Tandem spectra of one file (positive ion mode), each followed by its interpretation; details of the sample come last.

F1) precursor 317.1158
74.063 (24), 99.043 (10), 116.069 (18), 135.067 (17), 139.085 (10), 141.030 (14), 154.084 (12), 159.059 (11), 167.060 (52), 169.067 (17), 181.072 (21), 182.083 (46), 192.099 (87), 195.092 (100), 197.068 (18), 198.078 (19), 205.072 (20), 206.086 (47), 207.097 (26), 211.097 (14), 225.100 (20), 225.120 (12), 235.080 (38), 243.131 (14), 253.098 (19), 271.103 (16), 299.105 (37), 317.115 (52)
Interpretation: Mass differences fit H2O to 299.105. Formula candidates: C13H21N2O5S+ 0.35. Observed at 4.9 min.

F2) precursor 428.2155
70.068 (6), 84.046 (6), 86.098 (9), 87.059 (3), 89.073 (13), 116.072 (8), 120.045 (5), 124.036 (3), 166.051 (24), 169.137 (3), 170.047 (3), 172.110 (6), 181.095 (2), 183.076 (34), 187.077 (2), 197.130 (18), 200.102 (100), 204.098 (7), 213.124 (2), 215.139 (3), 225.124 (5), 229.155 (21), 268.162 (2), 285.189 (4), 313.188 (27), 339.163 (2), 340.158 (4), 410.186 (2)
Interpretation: Ion formula probably C21H31N3NaO5+. Another ion of the same compound would help confirm this. Observed at 4.9 min.
Annotated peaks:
m/z 86.098 C5H12N+
m/z 120.045 C7H6NO+
m/z 166.051 C8H8NO3+
m/z 172.110 C10H15NNa+
m/z 183.076 C8H11N2O3+
m/z 204.098 C7H14N3O4+
m/z 313.188 C17H26N2NaO2+ (C4H5NO3 lost)

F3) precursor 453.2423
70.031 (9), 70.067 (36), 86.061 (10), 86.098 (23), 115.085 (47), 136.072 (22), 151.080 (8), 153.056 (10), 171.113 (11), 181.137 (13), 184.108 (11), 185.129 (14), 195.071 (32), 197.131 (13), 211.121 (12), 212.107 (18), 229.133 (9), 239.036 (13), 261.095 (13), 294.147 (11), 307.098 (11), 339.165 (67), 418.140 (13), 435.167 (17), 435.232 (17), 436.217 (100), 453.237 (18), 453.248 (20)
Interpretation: Mass differences fit NH3 to 436.217, H2O to 435.232. Small ions: 86.061 C4H8NO+. Observed at 4.9 min.

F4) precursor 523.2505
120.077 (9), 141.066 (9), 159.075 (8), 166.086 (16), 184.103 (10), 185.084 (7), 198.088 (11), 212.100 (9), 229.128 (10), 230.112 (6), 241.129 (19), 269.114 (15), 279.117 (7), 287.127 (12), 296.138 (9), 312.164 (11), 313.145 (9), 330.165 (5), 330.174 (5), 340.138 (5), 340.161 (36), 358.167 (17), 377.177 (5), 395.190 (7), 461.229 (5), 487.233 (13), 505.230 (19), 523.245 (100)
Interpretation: Small ions: 141.066 C6H9N2O2+. Observed at 4.9 min.

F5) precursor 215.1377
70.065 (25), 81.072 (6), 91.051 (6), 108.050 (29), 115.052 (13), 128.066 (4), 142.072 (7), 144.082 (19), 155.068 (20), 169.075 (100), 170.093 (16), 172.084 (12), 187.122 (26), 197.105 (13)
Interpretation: Small ions: 70.065 C4H8N+. Observed at 5.0 min.

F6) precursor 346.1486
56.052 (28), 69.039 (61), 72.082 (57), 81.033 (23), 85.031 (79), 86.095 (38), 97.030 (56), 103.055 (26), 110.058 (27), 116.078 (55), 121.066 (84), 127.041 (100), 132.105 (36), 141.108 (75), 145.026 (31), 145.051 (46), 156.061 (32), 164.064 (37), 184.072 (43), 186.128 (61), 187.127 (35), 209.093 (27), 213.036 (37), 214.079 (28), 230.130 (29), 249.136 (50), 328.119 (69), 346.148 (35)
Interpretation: Small ions: 103.055 C8H7+, 72.082 C4H10N+. Observed at 5.0 min.

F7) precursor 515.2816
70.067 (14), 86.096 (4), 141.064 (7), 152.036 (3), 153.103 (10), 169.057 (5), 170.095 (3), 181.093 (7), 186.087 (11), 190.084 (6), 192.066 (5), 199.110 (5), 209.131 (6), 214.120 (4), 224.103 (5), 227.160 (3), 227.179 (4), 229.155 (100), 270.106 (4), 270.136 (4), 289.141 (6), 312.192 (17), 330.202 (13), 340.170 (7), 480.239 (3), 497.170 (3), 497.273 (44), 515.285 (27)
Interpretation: Mass differences fit H2O to 497.273. Formula candidates: C25H40N4NaO6+ 0.08. Observed at 5.0 min.

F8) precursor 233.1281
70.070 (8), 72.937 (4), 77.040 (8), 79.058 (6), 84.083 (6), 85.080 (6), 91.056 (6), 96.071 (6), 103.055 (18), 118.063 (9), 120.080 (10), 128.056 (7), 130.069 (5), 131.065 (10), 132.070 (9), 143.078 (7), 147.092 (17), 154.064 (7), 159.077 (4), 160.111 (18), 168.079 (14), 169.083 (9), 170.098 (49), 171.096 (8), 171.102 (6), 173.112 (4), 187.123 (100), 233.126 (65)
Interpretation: Mass differences fit CH2O2 to 187.123. Small ions: 103.055 C8H7+. Observed at 5.0 min.

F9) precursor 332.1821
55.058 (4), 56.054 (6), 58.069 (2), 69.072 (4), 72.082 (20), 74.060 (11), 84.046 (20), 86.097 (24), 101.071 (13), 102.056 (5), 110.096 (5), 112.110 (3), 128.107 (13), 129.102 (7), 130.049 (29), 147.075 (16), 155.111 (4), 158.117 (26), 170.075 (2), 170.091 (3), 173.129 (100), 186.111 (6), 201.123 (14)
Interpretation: Small ions: 110.096 C7H12N+, 101.071 C4H9N2O+, 86.097 C5H12N+, 74.060 C3H8NO+. Formula candidates: C14H26N3O6+ 0.09. Observed at 5.0 min.

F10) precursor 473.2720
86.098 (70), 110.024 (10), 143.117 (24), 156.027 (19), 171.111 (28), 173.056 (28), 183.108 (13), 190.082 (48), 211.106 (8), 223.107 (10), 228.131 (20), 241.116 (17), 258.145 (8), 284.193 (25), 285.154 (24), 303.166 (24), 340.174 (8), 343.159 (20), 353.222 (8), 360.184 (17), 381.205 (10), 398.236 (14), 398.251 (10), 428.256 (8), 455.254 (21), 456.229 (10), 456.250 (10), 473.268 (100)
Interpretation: Ion formula probably C20H37N6O7+. Observed at 5.0 min.
Annotated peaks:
m/z 110.024 C5H4NO2+
m/z 183.108 C4H15N4O4+
m/z 190.082 C6H12N3O4+
m/z 223.107 C11H15N2O3+
m/z 228.131 C5H18N5O5+
m/z 258.145 C11H20N3O4+
m/z 284.193 C9H26N5O5+ (C11H11NO2 lost)
m/z 303.166 C12H23N4O5+ (C8H14N2O2 lost)
m/z 343.159 C14H23N4O6+ (C6H14N2O lost)
m/z 473.268 C20H37N6O7+ (precursor)
Possible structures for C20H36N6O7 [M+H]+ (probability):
CC(C)CC(N)C(=O)NCC(=O)NC(CC(C)C)C(=O)NCC(=O)NC(CC(N)=O)C(=O)O (in silico), p=0.10
other, p=0.90

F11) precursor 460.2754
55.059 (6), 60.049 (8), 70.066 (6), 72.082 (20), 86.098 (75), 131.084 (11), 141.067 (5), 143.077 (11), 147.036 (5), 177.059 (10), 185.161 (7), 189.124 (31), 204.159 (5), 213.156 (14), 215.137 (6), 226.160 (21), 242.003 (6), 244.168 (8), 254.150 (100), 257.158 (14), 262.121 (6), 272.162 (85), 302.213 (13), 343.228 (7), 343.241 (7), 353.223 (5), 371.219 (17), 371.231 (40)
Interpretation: Ion formula probably C20H38N5O7+. Observed at 5.0 min.
Annotated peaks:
m/z 141.067 C6H9N2O2+
m/z 177.059 C13H7N+•
m/z 189.124 C8H17N2O3+
m/z 204.159 C10H22NO3+
m/z 226.160 C16H20N+
m/z 242.003 C7H4N3O7+
m/z 254.150 C12H20N3O3+
m/z 272.162 C12H22N3O4+ (C8H16N2O3 lost)
m/z 371.219 C18H31N2O6+ (C2H7N3O lost)

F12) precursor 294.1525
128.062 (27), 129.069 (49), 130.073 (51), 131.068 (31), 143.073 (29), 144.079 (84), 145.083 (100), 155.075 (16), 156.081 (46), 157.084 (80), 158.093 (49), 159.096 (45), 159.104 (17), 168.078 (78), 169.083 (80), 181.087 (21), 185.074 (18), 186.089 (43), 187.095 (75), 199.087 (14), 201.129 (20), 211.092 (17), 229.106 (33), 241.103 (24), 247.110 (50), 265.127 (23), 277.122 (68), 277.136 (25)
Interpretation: Ion formula C15H21N2O4+; adduct and structure open. The selected precursor is its M+1 isotope peak. Observed at 5.0 min.

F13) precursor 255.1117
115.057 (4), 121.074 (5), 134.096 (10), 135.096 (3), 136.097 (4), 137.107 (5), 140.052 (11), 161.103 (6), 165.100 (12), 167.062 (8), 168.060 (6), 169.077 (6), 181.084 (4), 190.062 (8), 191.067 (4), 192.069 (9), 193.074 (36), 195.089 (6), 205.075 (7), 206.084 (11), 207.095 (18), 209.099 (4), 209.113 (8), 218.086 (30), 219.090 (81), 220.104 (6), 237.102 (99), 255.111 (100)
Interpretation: Mass differences fit H2O to 237.102, 2 H2O to 219.090. Small ions: 137.107 C8H13N2+, 134.096 C9H12N+. Observed at 5.1 min.

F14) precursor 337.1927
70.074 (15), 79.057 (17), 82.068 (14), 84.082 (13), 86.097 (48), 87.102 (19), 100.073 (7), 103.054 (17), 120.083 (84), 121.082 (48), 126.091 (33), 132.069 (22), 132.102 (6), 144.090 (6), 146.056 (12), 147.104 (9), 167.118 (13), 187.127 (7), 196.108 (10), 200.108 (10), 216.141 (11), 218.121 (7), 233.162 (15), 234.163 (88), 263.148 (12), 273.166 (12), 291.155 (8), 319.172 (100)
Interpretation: Small ions: 86.097 C5H12N+, 84.082 C5H10N+. Observed at 5.1 min.

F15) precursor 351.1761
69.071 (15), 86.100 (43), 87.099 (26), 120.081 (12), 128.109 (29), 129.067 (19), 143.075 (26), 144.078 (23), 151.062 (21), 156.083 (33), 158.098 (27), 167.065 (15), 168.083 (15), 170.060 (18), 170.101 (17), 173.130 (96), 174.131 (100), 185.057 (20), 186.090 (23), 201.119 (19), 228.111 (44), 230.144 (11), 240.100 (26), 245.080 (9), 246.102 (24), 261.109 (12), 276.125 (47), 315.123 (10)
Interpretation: Likely formula C14H27N3O5S ([M+H]+, ion C14H28N3O5S+). The selected precursor is its M+1 isotope peak. Observed at 5.1 min.

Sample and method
Source given for the study: vinegar
Instrument: Agilent 5977B,  TripleTOF5600
This injection: material: commercial vinegar
Dataset: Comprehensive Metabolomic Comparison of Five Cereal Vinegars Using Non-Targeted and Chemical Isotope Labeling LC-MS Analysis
